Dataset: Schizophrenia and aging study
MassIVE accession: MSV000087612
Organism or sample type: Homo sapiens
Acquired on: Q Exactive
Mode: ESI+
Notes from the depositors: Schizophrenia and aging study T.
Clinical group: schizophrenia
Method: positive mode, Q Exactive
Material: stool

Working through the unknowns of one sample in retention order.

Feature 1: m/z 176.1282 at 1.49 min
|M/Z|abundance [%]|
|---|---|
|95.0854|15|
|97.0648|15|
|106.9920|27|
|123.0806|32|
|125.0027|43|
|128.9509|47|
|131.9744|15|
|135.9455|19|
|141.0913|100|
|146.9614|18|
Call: C8H18NO3+; most likely C8H14O3 as [M+NH4]+. No structure assigned. Some main peaks are unassigned, so the spectrum may be mixed.

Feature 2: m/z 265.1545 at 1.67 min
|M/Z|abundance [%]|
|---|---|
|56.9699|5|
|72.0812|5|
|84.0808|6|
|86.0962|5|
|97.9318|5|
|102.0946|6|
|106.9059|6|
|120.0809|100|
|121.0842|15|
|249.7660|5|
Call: [M+H]+ of C14H20N2O3; probably Phenylalanylvaline, CC(C)C(NC(=O)C(N)Cc1ccccc1)C(=O)O or a near isomer. Estimated probability 0.84.
Assigned peaks: 120.0809 C8H10N+; 86.0962 C5H12N+; 84.0808 C5H10N+; 72.0812 C4H10N+
Chance of each structure for C14H20N2O3 [M+H]+: Phenylalanylvaline, CC(C)C(NC(=O)C(N)Cc1ccccc1)C(=O)O: 84%; not listed: 16%

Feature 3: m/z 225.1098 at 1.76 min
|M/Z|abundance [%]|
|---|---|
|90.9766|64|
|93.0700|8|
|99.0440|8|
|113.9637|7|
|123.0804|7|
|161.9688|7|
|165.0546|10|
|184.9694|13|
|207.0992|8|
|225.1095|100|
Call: Tentative composition C10H18NaO4+.

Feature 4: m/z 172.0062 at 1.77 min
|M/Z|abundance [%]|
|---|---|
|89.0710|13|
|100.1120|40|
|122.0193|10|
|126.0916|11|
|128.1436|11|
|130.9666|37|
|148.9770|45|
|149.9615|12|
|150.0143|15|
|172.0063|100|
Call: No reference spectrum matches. Formula: undetermined.

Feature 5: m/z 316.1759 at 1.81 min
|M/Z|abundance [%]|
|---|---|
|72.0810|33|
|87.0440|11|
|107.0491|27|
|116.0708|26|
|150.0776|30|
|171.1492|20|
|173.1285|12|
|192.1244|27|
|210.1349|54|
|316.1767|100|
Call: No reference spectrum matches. Formula: undetermined. Small ions: 173.1285 C8H17N2O2+, 171.1492 C9H19N2O+, 150.0776 C6H8N5+, 116.0708 C5H10NO2+, 107.0491 C7H7O+, 87.0440 C4H7O2+, 72.0810 C4H10N+.

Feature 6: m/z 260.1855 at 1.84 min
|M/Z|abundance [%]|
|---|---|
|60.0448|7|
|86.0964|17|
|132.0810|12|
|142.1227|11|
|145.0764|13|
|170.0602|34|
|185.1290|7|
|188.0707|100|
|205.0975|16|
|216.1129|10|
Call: The ion is C13H26NO4+. This scan alone may not settle the call. Some main peaks are unassigned, so the spectrum may be mixed.

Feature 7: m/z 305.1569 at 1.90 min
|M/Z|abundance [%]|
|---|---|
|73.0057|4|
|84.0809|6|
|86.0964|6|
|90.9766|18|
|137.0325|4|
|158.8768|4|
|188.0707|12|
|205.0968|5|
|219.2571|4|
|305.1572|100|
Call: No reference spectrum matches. Formula: undetermined. Small ions: 86.0964 C5H12N+, 84.0809 C5H10N+. Commonly read as 86.0964 (leucine or isoleucine immonium), 84.0809 (lysine or pipecolate immonium), though other structures fit.

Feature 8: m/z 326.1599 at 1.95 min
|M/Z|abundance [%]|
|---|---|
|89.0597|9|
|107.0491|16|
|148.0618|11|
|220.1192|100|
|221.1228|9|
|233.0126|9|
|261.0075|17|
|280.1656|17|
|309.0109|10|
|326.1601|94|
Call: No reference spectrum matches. Formula: undetermined. Small ions: 148.0618 C6H6N5+, 107.0491 C7H7O+, 89.0597 C4H9O2+.
